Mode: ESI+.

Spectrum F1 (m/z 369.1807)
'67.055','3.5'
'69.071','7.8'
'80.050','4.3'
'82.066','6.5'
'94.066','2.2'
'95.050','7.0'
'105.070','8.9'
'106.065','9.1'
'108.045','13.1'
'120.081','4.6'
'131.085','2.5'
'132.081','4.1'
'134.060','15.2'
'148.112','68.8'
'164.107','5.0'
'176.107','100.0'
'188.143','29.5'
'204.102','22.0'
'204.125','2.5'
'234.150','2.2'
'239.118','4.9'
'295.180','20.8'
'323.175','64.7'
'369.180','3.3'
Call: C21H25N2O4+; most likely C21H24N2O4 as [M+H]+. No structure assigned. Class: Carboxylic acids and derivatives. tR 4.9 min.
Fragment ions: 369.180 C21H25N2O4+ (precursor); 323.175 C20H23N2O2+ (loss of CH2O2); 295.180 C19H23N2O+ (loss of C2H2O3); 239.118 C15H15N2O+; 204.102 C12H14NO2+; 188.143 C13H18N+; 176.107 C11H14NO+; 164.107 C10H14NO+; 148.112 C10H14N+; 134.060 C8H8NO+; 132.081 C9H10N+; 120.081 C8H10N+; 108.045 C6H6NO+; 106.065 C7H8N+; 105.070 C8H9+; 95.050 C6H7O+; 82.066 C5H8N+; 80.050 C5H6N+; 69.071 C5H9+

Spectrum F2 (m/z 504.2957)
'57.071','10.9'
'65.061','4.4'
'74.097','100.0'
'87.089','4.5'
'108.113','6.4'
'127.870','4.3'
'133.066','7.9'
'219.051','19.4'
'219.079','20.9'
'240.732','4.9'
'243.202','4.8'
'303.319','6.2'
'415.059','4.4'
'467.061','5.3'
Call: Best ion formula, uncertain: C28H42NO7+. A better scan would help confirm this. tR 5.1 min.
Fragment ions: 219.051 C8H11O7+; 74.097 C4H12N+; 57.071 C4H9+

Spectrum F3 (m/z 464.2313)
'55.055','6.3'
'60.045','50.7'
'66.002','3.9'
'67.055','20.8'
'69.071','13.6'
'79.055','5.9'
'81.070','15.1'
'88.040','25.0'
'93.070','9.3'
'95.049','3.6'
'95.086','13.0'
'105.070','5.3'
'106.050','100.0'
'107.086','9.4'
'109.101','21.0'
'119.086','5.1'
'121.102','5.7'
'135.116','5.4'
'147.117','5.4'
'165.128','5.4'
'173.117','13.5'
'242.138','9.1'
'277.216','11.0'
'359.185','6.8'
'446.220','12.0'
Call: By mass alone: 173.117 C9H17O3+, 147.117 C11H15+, 121.102 C9H13+, 119.086 C9H11+, 109.101 C8H13+, 107.086 C8H11+, 106.050 C3H8NO3+, 105.070 C8H9+, 95.086 C7H11+, 93.070 C7H9+, 88.040 C3H6NO2+, 81.070 C6H9+, 79.055 C6H7+, 67.055 C5H7+. No formula scored well. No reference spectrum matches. tR 4.9 min.

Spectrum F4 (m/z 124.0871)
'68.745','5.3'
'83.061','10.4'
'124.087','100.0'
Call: Composition C6H10N3+; not identified further. A better scan would help confirm this. tR 5.1 min.
Fragment ions: 124.087 C6H10N3+ (precursor); 83.061 C4H7N2+ (loss of C2H3N)

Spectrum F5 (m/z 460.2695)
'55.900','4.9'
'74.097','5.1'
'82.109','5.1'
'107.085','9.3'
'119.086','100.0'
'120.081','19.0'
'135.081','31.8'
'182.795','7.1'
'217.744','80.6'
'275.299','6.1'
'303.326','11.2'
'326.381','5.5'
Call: Best ion formula, uncertain: C26H38NO6+. tR 5.0 min.
Fragment ions: 135.081 C9H11O+; 120.081 C8H10N+; 119.086 C9H11+; 107.085 C8H11+; 74.097 C4H12N+

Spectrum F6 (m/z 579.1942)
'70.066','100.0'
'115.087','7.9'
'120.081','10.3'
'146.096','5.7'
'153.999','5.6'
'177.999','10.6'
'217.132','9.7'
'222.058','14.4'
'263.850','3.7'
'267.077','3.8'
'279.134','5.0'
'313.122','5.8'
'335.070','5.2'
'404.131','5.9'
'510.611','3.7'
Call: C26H35N4O7S2+; most likely C26H34N4O7S2 as [M+H]+. No structure assigned. tR 4.9 min.
Fragment ions: 404.131 C16H26N3O5S2+; 313.122 C14H21N2O4S+; 279.134 C14H19N2O4+; 222.058 C9H10N4OS+•; 146.096 C10H12N+; 120.081 C8H10N+; 115.087 C5H11N2O+; 70.066 C4H8N+

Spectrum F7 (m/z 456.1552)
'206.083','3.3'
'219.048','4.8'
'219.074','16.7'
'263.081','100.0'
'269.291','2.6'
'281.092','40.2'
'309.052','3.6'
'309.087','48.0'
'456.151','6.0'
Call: C26H22N3O5+; most likely C26H21N3O5 as [M+H]+. No structure assigned. tR 4.9 min.
Chance of each structure for C26H21N3O5 [M+H]+: O=C(NC(Cc1ccccc1)C(=O)O)c1cc2c([nH]c3ccccc32)c(-c2ccc(CO)o2)n1 (in silico) 21%; other 79%
Fragment ions: 456.151 C26H22N3O5+ (precursor); 309.087 C17H13N2O4+; 281.092 C16H13N2O3+; 263.081 C16H11N2O2+

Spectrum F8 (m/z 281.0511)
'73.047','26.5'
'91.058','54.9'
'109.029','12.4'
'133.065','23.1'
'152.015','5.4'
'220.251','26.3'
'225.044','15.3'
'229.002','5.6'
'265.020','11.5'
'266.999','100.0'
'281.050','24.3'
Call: Likely siloxane background ion. tR 5.3 min.

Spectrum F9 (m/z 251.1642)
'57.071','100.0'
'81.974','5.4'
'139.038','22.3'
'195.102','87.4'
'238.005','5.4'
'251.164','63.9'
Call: Tentatively 3,5-Di-Tert-Butyl-4-Hydroxybenzoic Acid, CC(C)(C)c1cc(C(=O)O)cc(C(C)(C)C)c1O (C15H22O3, [M+H]+). A better scan would help confirm this. tR 5.2 min.
Chance of each structure for C15H22O3 [M+H]+: 3,5-Di-Tert-Butyl-4-Hydroxybenzoic Acid, CC(C)(C)c1cc(C(=O)O)cc(C(C)(C)C)c1O 55%; other 45%
Fragment ions: 251.164 C15H23O3+ (precursor); 195.102 C11H15O3+ (loss of C4H8); 139.038 C7H7O3+; 57.071 C4H9+

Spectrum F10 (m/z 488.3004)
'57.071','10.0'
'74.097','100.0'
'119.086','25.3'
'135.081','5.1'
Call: Formula candidates: C28H42NO6+, score 0.75. If C28H42NO6+: fragment formulas: 135.081 C9H11O+, 119.086 C9H11+, 74.097 C4H12N+, 57.071 C4H9+. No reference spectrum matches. tR 5.1 min.

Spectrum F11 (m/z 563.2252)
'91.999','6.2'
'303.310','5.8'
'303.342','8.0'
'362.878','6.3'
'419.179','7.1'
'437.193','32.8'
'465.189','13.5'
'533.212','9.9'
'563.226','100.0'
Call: C30H36NaO9+; most likely C30H36O9 as [M+Na]+. No structure assigned. tR 5.3 min.

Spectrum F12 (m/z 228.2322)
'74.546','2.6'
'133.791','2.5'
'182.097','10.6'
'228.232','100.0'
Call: Composition C14H30NO+; not identified further. A better scan would help confirm this. tR 5.2 min.

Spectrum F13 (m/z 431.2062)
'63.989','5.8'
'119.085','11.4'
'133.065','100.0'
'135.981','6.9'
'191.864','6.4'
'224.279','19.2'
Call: Best ion formula, uncertain: C24H31O7+. tR 5.1 min.
Fragment ions: 133.065 C9H9O+; 119.085 C9H11+

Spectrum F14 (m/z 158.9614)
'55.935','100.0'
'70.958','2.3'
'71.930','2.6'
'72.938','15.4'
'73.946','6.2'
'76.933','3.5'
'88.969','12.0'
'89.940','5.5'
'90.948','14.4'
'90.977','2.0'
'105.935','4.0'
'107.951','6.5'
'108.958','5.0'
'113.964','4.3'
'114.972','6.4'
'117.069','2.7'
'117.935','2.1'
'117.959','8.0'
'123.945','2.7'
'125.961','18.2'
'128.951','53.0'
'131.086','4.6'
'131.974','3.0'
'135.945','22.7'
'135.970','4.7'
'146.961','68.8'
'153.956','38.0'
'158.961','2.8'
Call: Likely inorganic or metal-containing ion. tR 5.2 min.

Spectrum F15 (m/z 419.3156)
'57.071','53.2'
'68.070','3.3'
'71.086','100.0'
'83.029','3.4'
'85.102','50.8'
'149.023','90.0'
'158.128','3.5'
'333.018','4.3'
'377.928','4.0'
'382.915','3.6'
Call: C26H43O4+; most likely C26H42O4 as [M+H]+. No structure assigned. Class: Benzene and substituted derivatives. tR 5.1 min.
Chance of each structure for C26H42O4 [M+H]+: Diisononyl phthalate, CC(C)CCCCCCOC(=O)c1ccccc1C(=O)OCCCCCCC(C)C 30%; Bis(3,5,5-trimethylhexyl) phthalate, CC(CCOC(=O)c1ccccc1C(=O)OCCC(C)CC(C)(C)C)CC(C)(C)C 5%; bis(2,4-dimethylheptyl) benzene-1,2-dicarboxylate, CCCC(C)CC(C)COC(=O)c1ccccc1C(=O)OCC(C)CC(C)CCC 3%; other 62%
Fragment ions: 149.023 C8H5O3+; 85.102 C6H13+; 71.086 C5H11+; 57.071 C4H9+

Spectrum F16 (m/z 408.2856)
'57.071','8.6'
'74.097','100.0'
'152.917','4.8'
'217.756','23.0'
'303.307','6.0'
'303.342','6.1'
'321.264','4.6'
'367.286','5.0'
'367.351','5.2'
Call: By mass alone: 74.097 C4H12N+. Formula candidates: C22H38N3O4+, score 0.19. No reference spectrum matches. tR 4.9 min.

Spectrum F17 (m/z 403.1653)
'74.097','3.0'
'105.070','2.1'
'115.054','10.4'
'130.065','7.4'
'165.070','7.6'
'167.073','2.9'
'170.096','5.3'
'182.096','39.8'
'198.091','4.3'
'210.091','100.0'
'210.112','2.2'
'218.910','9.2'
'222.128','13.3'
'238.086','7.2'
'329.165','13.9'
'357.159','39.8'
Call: C24H23N2O4+; most likely C24H22N2O4 as [M+H]+. No structure assigned. Class: Carboxylic acids and derivatives. tR 4.9 min.
Fragment ions: 329.165 C22H21N2O+ (loss of C2H2O3); 238.086 C15H12NO2+; 222.128 C16H16N+; 210.091 C14H12NO+; 198.091 C13H12NO+; 182.096 C13H12N+; 165.070 C13H9+; 130.065 C9H8N+; 115.054 C9H7+

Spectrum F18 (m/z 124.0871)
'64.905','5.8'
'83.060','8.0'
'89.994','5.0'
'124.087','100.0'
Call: Composition C6H10N3+; not identified further. A better scan would help confirm this. tR 5.0 min.

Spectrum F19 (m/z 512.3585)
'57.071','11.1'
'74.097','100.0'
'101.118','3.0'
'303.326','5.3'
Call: Best ion formula, uncertain: C28H50NO7+. A better scan would help confirm this. tR 5.0 min.
Fragment ions: 74.097 C4H12N+; 57.071 C4H9+

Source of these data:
The study covers: Botrytis cinerea, Bacillus subtilis
Instrument: Q Exactive HF
Method: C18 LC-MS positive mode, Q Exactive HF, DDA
Data set: Botrytis-Bacillus - Interaction
Tags: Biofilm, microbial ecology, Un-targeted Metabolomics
